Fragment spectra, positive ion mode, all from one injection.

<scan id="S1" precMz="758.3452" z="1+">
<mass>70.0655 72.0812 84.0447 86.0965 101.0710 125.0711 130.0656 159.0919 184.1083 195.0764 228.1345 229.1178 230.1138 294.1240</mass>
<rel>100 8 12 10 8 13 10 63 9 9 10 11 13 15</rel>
<assignment>"C4H8N+" "C4H10N+" "C4H6NO+" "C5H12N+" "C4H9N2O+" "C6H9N2O+" "C9H8N+" "C10H11N2+" "C8H14N3O2+" "C9H11N2O3+" "C10H18N3O3+" "C10H17N2O4+" "C9H16N3O4+" "C17H16N3O2+"</assignment>
</scan>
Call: Ion formula probably C34H48N9O11+. A better scan would help confirm this. Retention 4.8 min.

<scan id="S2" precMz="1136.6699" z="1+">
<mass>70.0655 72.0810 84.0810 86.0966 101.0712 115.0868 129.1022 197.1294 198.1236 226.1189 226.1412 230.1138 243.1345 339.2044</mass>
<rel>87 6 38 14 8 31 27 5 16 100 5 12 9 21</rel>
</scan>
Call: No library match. No formula scored well. Low-mass fragments fit 129.1022 C6H13N2O+, 115.0868 C5H11N2O+, 101.0712 C4H9N2O+, 86.0966 C5H12N+, 84.0810 C5H10N+, 72.0810 C4H10N+, 70.0655 C4H8N+. Possible markers: 84.0810 (lysine or pipecolate immonium), 70.0655 (proline immonium). Retention 4.8 min.

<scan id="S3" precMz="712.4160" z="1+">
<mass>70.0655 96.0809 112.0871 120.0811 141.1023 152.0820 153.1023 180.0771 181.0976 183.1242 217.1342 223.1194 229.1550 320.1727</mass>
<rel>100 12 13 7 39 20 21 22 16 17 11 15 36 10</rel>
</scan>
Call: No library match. No formula scored well. Low-mass fragments fit 153.1023 C8H13N2O+, 152.0820 C7H10N3O+, 141.1023 C7H13N2O+, 120.0811 C8H10N+, 112.0871 C5H10N3+, 96.0809 C6H10N+, 70.0655 C4H8N+. Possible markers: 70.0655 (proline immonium). Retention 5.0 min.

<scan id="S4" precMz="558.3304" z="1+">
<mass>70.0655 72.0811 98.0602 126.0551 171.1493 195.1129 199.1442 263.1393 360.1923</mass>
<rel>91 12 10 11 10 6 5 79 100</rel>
<assignment>"C4H8N+" "C4H10N+" "C5H8NO+" "C6H8NO2+" "C9H19N2O+" "C10H15N2O2+" "C10H19N2O2+" "C14H19N2O3+" "C19H26N3O4+ (loss of C10H18N2O2)"</assignment>
</scan>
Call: [M+H]+ of C29H43N5O6; probably CC(C)C(N)C(=O)NC(C(=O)N1CCCC1C(=O)N1CCCC1C(=O)NC(Cc1ccccc1)C(=O)O)C(C)C or a near isomer. Class: Polypeptides. Retention 4.9 min.
Structure candidates for C29H43N5O6 [M+H]+, most likely first: CC(C)C(N)C(=O)NC(C(=O)N1CCCC1C(=O)N1CCCC1C(=O)NC(Cc1ccccc1)C(=O)O)C(C)C (77%); something else (23%)

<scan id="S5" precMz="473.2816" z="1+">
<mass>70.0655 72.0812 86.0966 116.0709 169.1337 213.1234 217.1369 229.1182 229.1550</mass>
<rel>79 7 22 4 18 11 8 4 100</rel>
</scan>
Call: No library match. No formula scored well. Low-mass fragments fit 169.1337 C9H17N2O+, 86.0966 C5H12N+, 72.0812 C4H10N+, 70.0655 C4H8N+. Possible markers: 86.0966 (leucine or isoleucine immonium), 70.0655 (proline immonium). Retention 4.8 min.

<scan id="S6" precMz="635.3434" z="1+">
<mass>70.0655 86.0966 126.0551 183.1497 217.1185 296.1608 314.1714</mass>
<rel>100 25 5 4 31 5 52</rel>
<assignment>"C4H8N+" "C5H12N+" "C6H8NO2+" "C10H19N2O+" "C9H17N2O4+" "C14H22N3O4+" "C14H24N3O5+"</assignment>
</scan>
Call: Ion formula probably C30H47N6O9+. Retention 4.7 min.

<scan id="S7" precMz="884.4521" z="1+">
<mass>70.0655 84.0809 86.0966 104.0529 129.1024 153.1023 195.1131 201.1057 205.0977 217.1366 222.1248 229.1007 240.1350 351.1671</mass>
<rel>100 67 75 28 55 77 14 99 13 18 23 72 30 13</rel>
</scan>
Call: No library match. No formula scored well. Low-mass fragments fit 153.1023 C8H13N2O+, 129.1024 C6H13N2O+, 86.0966 C5H12N+, 84.0809 C5H10N+, 70.0655 C4H8N+. Possible markers: 86.0966 (leucine or isoleucine immonium), 84.0809 (lysine or pipecolate immonium), 70.0655 (proline immonium). Retention 4.9 min.

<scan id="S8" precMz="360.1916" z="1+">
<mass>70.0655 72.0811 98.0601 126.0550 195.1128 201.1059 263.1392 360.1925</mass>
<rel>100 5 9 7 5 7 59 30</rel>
<assignment>"C4H8N+" "C4H10N+" "C5H8NO+" "C6H8NO2+" "C10H15N2O2+ (loss of C9H11NO2)" "" "C14H19N2O3+ (loss of C5H7NO)" "precursor"</assignment>
</scan>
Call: Tentatively Pro-Pro-Phe, O=C(O)C(Cc1ccccc1)NC(=O)C1CCCN1C(=O)C1CCCN1 or a related isomer (C19H25N3O4, [M+H]+). Class: Polypeptides. Retention 5.0 min.
Structure candidates for C19H25N3O4 [M+H]+, most likely first: Pro-Pro-Phe, O=C(O)C(Cc1ccccc1)NC(=O)C1CCCN1C(=O)C1CCCN1 (56%); Pro-Phe-Pro, O=C(NC(Cc1ccccc1)C(=O)N1CCCC1C(=O)O)C1CCCN1 (4%); something else (40%)

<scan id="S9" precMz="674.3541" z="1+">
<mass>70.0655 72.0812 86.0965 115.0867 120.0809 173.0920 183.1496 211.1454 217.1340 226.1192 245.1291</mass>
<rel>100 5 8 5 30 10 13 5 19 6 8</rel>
<assignment>"C4H8N+" "C4H10N+" "C5H12N+" "C5H11N2O+" "C8H10N+" "C7H13N2O3+" "C10H19N2O+" "" "C13H17N2O+" "C10H16N3O3+" "C14H17N2O2+"</assignment>
</scan>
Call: Tentatively CC(C)C(NC(=O)C(CO)NC(=O)C(CCC(N)=O)NC(=O)C1CCCN1C(=O)C1CCCN1C(=O)C(N)Cc1ccccc1)C(=O)O or a related isomer (C32H47N7O9, [M+H]+). Class: Polypeptides. Retention 4.8 min.
Structure candidates for C32H47N7O9 [M+H]+, most likely first: CC(C)C(NC(=O)C(CO)NC(=O)C(CCC(N)=O)NC(=O)C1CCCN1C(=O)C1CCCN1C(=O)C(N)Cc1ccccc1)C(=O)O (68%); something else (32%)

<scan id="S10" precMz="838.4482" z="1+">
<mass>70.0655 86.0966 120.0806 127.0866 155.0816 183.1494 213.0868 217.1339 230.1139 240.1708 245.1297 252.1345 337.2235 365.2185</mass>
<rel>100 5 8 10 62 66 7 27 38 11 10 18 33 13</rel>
<assignment>"C4H8N+" "C5H12N+" "C8H10N+" "C6H11N2O+" "C7H11N2O2+" "C10H19N2O+" "C9H13N2O4+" "C13H17N2O+" "C9H16N3O4+" "C12H22N3O2+" "C14H17N2O2+" "C12H18N3O3+" "" ""</assignment>
</scan>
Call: Tentatively CCC(C)C(NC(=O)C1CCCN1C(=O)CNC(=O)C1CCCN1C(=O)C(Cc1ccccc1)NC(=O)C1CCCN1)C(=O)N1CCCC1C(=O)NC(CC(N)=O)C(=O)O or a related isomer (C41H59N9O10, [M+H]+). Class: Peptidomimetics. Retention 5.0 min.
Structure candidates for C41H59N9O10 [M+H]+, most likely first: CCC(C)C(NC(=O)C1CCCN1C(=O)CNC(=O)C1CCCN1C(=O)C(Cc1ccccc1)NC(=O)C1CCCN1)C(=O)N1CCCC1C(=O)NC(CC(N)=O)C(=O)O (42%); CC(C)CC(NC(=O)C1CCCN1C(=O)CNC(=O)C1CCCN1C(=O)C(Cc1ccccc1)NC(=O)C1CCCN1)C(=O)N1CCCC1C(=O)NC(CC(N)=O)C(=O)O (in silico) (3%); something else (55%)

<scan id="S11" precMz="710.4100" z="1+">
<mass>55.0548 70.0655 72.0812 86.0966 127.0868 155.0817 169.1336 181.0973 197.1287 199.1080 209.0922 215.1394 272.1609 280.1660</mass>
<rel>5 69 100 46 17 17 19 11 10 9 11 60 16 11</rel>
<assignment>"C4H7+" "C4H8N+" "C4H10N+" "C5H12N+" "C6H11N2O+" "C7H11N2O2+" "C9H17N2O+" "C9H13N2O2+" "C10H17N2O2+" "C9H15N2O3+" "C10H13N2O3+" "C10H19N2O3+" "C12H22N3O4+" "C14H22N3O3+"</assignment>
</scan>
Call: [M+H]+ of C33H55N7O10; probably CC(C)CC(NC(=O)C(NC(=O)C1CCCN1C(=O)C(N)CCC(=O)O)C(C)C)C(=O)NCC(=O)N1CCCC1C(=O)NC(C(=O)O)C(C)C or a near isomer. Retention 4.8 min.
Structure candidates for C33H55N7O10 [M+H]+, most likely first: CC(C)CC(NC(=O)C(NC(=O)C1CCCN1C(=O)C(N)CCC(=O)O)C(C)C)C(=O)NCC(=O)N1CCCC1C(=O)NC(C(=O)O)C(C)C (74%); something else (26%)

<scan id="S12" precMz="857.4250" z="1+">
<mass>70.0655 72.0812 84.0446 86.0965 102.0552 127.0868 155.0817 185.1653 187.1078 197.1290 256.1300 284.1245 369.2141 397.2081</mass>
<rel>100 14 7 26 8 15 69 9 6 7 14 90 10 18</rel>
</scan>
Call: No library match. No formula scored well. Low-mass fragments fit 155.0817 C7H11N2O2+, 127.0868 C6H11N2O+, 102.0552 C4H8NO2+, 86.0965 C5H12N+, 84.0446 C4H6NO+, 72.0812 C4H10N+, 70.0655 C4H8N+. Possible markers: 86.0965 (leucine or isoleucine immonium), 70.0655 (proline immonium). Retention 4.7 min.

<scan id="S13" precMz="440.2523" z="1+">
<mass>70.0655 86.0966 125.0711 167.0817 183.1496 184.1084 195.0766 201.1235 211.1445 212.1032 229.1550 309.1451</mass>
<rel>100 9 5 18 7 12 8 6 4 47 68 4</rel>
<assignment>"C4H8N+" "C5H12N+" "C6H9N2O+" "C8H11N2O2+" "C10H19N2O+" "C8H14N3O2+" "C9H11N2O3+" "C9H17N2O3+" "C11H19N2O2+" "C9H14N3O3+" "C11H21N2O3+" "C15H21N2O5+ (loss of C5H13N3O)"</assignment>
</scan>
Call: Ion formula probably C20H34N5O6+. A better scan would help confirm this. Retention 4.8 min.

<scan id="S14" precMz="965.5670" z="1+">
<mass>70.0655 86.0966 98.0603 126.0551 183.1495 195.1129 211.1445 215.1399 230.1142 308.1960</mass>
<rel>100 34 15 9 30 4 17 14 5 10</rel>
<assignment>"C4H8N+" "C5H12N+" "C5H8NO+" "C6H8NO2+" "C10H19N2O+" "C10H15N2O2+" "C11H19N2O2+" "C10H19N2O3+" "" ""</assignment>
</scan>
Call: Ion formula probably C45H77N10O13+. Retention 5.1 min.
Structure candidates for C45H76N10O13 [M+H]+, most likely first: CCC(C)C(N)C(=O)N1CCCC1C(=O)N1CCCC1C(=O)NC(CC(C)C)C(=O)NC(C(=O)NC(CCC(N)=O)C(=O)NC(C(=O)N1CCCC1C(=O)NC(C(=O)O)C(C)C)C(C)O)C(C)O (12%); something else (88%)

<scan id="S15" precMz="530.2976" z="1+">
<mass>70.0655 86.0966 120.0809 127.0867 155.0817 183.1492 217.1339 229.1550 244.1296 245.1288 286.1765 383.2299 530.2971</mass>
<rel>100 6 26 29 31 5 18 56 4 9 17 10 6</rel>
<assignment>"C4H8N+" "C5H12N+" "C8H10N+" "C6H11N2O+" "C7H11N2O2+" "C10H19N2O+" "C13H17N2O+" "C11H21N2O3+" "C10H18N3O4+" "C14H17N2O2+" "C13H24N3O4+" "C18H31N4O5+ (loss of C9H9NO)" "precursor"</assignment>
</scan>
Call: Tentatively CCC(C)C(NC(=O)C1CCCN1C(=O)CNC(=O)C1CCCN1C(=O)C(N)Cc1ccccc1)C(=O)O or a related isomer (C27H39N5O6, [M+H]+). Class: Polypeptides. Retention 5.1 min.
Structure candidates for C27H39N5O6 [M+H]+, most likely first: CCC(C)C(NC(=O)C1CCCN1C(=O)CNC(=O)C1CCCN1C(=O)C(N)Cc1ccccc1)C(=O)O (40%); CC(C)CC(NC(=O)C1CCCN1C(=O)CNC(=O)C1CCCN1C(=O)C(N)Cc1ccccc1)C(=O)O (in silico) (4%); something else (56%)

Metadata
Organism or sample type: Bacteroides thetaiotaomicron
Acquired on: Q Exactive
Study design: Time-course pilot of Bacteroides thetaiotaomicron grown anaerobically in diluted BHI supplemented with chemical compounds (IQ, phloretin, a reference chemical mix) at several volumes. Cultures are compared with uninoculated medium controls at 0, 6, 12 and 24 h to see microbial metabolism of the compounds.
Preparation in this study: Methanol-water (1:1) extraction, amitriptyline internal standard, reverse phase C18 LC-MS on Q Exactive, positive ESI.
This injection: strain: VPI-5482; extract: methanol-water (1:1); time: 12 h; material: culture supernatant; dose: 100 uL; method: C18 reverse phase, positive ESI, Q Exactive; medium: diluted BHI; setting: anaerobic; treatment: IQ
Title: Bacteroides thetaiotaomicron
